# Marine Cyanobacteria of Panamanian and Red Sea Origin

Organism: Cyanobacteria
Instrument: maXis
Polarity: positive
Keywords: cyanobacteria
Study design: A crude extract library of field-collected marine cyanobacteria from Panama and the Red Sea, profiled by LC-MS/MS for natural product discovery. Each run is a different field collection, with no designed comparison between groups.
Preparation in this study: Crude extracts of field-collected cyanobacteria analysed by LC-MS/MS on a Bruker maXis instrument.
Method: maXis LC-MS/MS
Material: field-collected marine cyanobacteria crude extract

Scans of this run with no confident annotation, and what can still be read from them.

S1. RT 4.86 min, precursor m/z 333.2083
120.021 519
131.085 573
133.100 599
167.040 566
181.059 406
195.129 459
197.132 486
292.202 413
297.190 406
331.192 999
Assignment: Best ion formula, uncertain: C20H29O4+. This scan alone may not settle the call.

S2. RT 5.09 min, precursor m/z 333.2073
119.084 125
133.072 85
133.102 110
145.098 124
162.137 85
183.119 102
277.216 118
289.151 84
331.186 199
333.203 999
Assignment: Best ion formula, uncertain: C20H29O4+.

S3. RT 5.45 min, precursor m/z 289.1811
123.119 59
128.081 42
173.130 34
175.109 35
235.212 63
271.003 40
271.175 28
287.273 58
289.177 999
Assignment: Best ion formula, uncertain: C18H25O3+. This scan alone may not settle the call.

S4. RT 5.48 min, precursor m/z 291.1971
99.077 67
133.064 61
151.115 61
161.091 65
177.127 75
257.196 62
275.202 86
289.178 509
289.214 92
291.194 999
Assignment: Best ion formula, uncertain: C18H27O3+. This scan alone may not settle the call.

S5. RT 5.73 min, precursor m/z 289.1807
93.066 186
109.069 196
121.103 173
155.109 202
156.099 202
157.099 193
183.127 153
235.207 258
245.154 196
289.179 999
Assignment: Best ion formula, uncertain: C16H26NaO3+. Another ion of the same compound would help confirm this.

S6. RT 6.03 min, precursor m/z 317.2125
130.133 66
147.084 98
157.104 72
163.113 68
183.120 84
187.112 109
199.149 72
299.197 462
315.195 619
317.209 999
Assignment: Ion C20H29O3+, likely [M+H]+ of C20H28O3; structure open.

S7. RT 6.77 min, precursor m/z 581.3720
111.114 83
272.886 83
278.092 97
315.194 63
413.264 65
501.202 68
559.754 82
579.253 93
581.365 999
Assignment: Best ion formula, uncertain: C30H54NaO9+. This scan alone may not settle the call.

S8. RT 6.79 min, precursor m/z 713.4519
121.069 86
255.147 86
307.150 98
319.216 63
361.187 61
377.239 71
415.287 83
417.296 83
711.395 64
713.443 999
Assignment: Best ion formula, uncertain: C36H66NaO12+. Another ion of the same compound would help confirm this.

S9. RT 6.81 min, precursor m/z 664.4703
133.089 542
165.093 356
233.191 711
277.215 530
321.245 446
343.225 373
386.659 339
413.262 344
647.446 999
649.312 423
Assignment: Best ion formula, uncertain: C34H66NO11+. This scan alone may not settle the call. (p = 0.63).
Assigned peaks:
343.225 C22H31O3+
321.245 C20H33O3+
277.215 C18H29O2+
233.191 C16H25O+
165.093 C10H13O2+

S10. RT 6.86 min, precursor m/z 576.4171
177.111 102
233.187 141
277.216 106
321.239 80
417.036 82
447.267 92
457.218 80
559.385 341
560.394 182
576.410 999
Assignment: Best ion formula, uncertain: C30H58NO9+. This scan alone may not settle the call. (p = 0.82).
Assigned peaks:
576.410 precursor
559.385 C30H55O9+
277.216 C18H29O2+
177.111 C8H17O4+

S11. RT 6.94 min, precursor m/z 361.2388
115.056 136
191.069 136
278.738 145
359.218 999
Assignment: Best ion formula, uncertain: C22H34NOS+. The selected precursor is its M+1 isotope peak.

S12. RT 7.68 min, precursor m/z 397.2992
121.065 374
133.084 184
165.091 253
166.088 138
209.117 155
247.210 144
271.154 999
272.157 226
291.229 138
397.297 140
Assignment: Tentatively CCCCCCC(C)(C)c1ccc(OCCOCCOCCOCCO)cc1 or a related isomer (C23H40O5, [M+H]+). This scan alone may not settle the call. (p = 0.50).
Ranked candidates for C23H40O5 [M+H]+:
CCCCCCC(C)(C)c1ccc(OCCOCCOCCOCCO)cc1 34%
CCCC(C)(CC(C)C)c1ccc(OCCOCCOCCOCCO)cc1 5%
CCC(C)CCC(CC)c1ccc(OCCOCCOCCOCCO)cc1 4%
other 57%
Assigned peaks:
397.297 precursor
291.229 C19H31O2+
271.154 C14H23O5+
209.117 C12H17O3+
165.091 C10H13O2+
121.065 C8H9O+

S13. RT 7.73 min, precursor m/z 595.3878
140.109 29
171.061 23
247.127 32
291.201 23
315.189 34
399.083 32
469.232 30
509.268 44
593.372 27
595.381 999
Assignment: Best ion formula, uncertain: C31H56NaO9+. Another ion of the same compound would help confirm this.

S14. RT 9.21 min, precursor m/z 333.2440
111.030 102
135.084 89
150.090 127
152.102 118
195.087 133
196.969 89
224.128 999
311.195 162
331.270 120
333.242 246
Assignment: Best ion formula, uncertain: C21H33O3+. This scan alone may not settle the call. Much of the strong signal is not assigned to this ion.

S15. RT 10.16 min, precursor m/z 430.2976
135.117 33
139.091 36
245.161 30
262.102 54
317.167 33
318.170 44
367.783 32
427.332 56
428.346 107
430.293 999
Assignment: Best ion formula, uncertain: C24H41NNaO4+. Another ion of the same compound would help confirm this.

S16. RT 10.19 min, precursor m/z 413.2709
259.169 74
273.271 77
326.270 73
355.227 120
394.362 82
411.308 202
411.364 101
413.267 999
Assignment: Best ion formula, uncertain: C24H38NaO4+. Another ion of the same compound would help confirm this.

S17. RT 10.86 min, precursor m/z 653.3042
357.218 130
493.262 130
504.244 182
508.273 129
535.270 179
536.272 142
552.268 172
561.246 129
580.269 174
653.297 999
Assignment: Best ion formula, uncertain: C37H41N4O7+. This scan alone may not settle the call. (p = 0.58).
Assigned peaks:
653.297 precursor
580.269 C36H38NO6+
561.246 C34H33N4O4+

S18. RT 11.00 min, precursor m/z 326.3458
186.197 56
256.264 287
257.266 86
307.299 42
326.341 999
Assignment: Tentatively amylamine-C16:0, CCCCCCCCCCCCCCCC(=O)NCCCCC or a related isomer (C21H43NO, [M+H]+). (p = 0.62).
Assigned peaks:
326.341 precursor
256.264 C16H34NO+

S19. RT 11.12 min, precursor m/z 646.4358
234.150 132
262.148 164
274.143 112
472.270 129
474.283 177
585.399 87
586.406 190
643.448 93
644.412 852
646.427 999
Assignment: Best ion formula, uncertain: C35H61NNaO8+. This scan alone may not settle the call.

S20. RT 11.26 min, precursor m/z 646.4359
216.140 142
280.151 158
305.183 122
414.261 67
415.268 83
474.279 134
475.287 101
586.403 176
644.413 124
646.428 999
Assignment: Best ion formula, uncertain: C35H61NNaO8+. This scan alone may not settle the call. (p = 0.66).
Assigned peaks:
646.428 precursor
586.403 C33H57NNaO6+
474.279 C25H41NNaO6+
414.261 C23H37NNaO4+
216.140 C14H18NO+

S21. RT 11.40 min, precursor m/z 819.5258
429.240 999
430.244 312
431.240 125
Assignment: Ion C44H76NaO12+, likely [M+Na]+ of C44H76O12; structure open. This scan alone may not settle the call. (p = 0.70)

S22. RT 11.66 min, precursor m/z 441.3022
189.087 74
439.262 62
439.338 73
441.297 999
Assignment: Best ion formula, uncertain: C26H42NaO4+. Another ion of the same compound would help confirm this.

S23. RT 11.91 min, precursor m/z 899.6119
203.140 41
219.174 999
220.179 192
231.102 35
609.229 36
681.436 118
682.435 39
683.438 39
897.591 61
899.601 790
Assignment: Best ion formula, uncertain: C56H83O9+. (p = 0.67).
Ranked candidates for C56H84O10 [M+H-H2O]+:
CC(C)(C)c1cc(CCC(=O)OCC(CO)(COC(=O)CCc2cc(C(C)(C)C)c(O)c(C(C)(C)C)c2)COC(=O)CCc2cc(C(C)(C)C)c(O)c(C(C)(C)C)c2)cc(C(C)(C)C)c1O 32%
other 68%
Assigned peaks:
899.601 precursor
681.436 C41H61O8+
219.174 C15H23O+

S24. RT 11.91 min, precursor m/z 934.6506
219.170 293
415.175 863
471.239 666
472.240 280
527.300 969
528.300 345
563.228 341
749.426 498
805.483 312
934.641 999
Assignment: Best ion formula, uncertain: C56H88NO10+. Another ion of the same compound would help confirm this. (p = 0.78).
Assigned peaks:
934.641 precursor
805.483 C48H69O10+
749.426 C44H61O10+
527.300 C31H43O7+
471.239 C27H35O7+
415.175 C23H27O7+

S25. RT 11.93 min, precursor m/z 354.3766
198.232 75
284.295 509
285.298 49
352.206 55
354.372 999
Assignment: Ion C23H48NO+, likely [M+H]+ of C23H47NO; structure open. (p = 0.75).
Ranked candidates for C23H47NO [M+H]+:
amylamine-C18:0, CCCCCCCCCCCCCCCCCC(=O)NCCCCC 28%
N-pentan-3-yloctadecanamide, CCCCCCCCCCCCCCCCCC(=O)NC(CC)CC 4%
other 68%
Assigned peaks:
354.372 precursor
284.295 C18H38NO+

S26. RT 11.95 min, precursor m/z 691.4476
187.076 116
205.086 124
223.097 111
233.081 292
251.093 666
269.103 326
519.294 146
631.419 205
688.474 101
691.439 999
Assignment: Best ion formula, uncertain: C37H64NaO10+. (p = 0.59).
Assigned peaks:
691.439 precursor
631.419 C35H60NaO8+
519.294 C27H44NaO8+
251.093 C13H15O5+
223.097 C12H15O4+
187.076 C12H11O2+

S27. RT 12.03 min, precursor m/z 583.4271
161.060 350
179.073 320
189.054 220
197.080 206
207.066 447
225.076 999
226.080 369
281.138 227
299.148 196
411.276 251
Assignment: Best ion formula, uncertain: C33H59O8+. Another ion of the same compound would help confirm this. (p = 0.64).
Assigned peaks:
411.276 C23H39O6+
299.148 C15H23O6+
281.138 C15H21O5+
225.076 C11H13O5+
207.066 C11H11O4+
197.080 C10H13O4+
189.054 C11H9O3+
161.060 C10H9O2+

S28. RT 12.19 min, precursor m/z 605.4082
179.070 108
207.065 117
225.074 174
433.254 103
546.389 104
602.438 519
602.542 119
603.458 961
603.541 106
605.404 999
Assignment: Best ion formula, uncertain: C33H58NaO8+. This scan alone may not settle the call.

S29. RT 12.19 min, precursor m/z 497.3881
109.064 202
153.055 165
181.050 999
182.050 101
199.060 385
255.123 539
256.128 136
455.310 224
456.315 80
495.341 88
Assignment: Ion C29H53O6+, likely [M+H]+ of C29H52O6; structure open. This scan alone may not settle the call. (p = 0.72).
Assigned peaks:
255.123 C13H19O5+
199.060 C9H11O5+
181.050 C9H9O4+
153.055 C8H9O3+
109.064 C7H9O+

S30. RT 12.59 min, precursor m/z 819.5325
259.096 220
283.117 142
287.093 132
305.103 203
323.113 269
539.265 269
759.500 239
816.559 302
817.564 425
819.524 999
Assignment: Best ion formula, uncertain: C44H76NaO12+. This scan alone may not settle the call. (p = 0.72).
Assigned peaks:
819.524 precursor
759.500 C42H72NaO10+
287.093 C16H15O5+

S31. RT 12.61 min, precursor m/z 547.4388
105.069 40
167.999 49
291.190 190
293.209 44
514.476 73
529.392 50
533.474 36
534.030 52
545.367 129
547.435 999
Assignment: Best ion formula, uncertain: C34H59O5+. This scan alone may not settle the call.

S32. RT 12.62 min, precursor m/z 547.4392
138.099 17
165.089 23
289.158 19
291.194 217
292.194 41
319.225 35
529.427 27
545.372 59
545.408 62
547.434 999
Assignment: Best ion formula, uncertain: C34H59O5+. This scan alone may not settle the call. (p = 0.51).
Ranked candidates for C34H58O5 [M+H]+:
COc1cc(C=CC(=O)OCCCCCCCCCCCCCCCCCCCCCCCCO)ccc1O 20%
other 80%
Assigned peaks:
547.434 precursor
529.427 C34H57O4+
319.225 C20H31O3+
291.194 C18H27O3+
165.089 C10H13O2+

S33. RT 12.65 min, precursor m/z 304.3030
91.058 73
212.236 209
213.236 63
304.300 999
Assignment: Best ion formula, uncertain: C21H38N+. This scan alone may not settle the call. (p = 0.75).
Assigned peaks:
304.300 precursor
212.236 C14H30N+

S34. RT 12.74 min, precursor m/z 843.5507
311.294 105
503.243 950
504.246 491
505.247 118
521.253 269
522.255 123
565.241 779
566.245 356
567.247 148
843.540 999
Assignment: Best ion formula, uncertain: C53H71N4O5+. This scan alone may not settle the call. (p = 0.72).
Ranked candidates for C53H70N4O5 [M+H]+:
Aristophyll-C, C=Cc1c(C)c2cc3nc(c4c5[nH]c(cc6nc(cc1[nH]2)C(C)=C6CC)c(C)c5C(=O)OC4=O)C(CCC(=O)OCC=C(C)CCCC(C)CCCC(C)CCCC(C)C)C3C 25%
C=CC1=C(C)c2cc3[nH]c(c4c5[nH]c(cc6nc(cc1n2)C(C)=C6CC)c(C)c5C(=O)OC4=O)C(CCC(=O)OCC(C)=CCCC(C)CCCC(C)CCCC(C)CC)C3C 3%
other 72%
Assigned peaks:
843.540 precursor
565.241 C33H33N4O5+
521.253 C32H33N4O3+
504.246 C29H34N3O5+
503.243 C32H31N4O2+
311.294 C20H39O2+
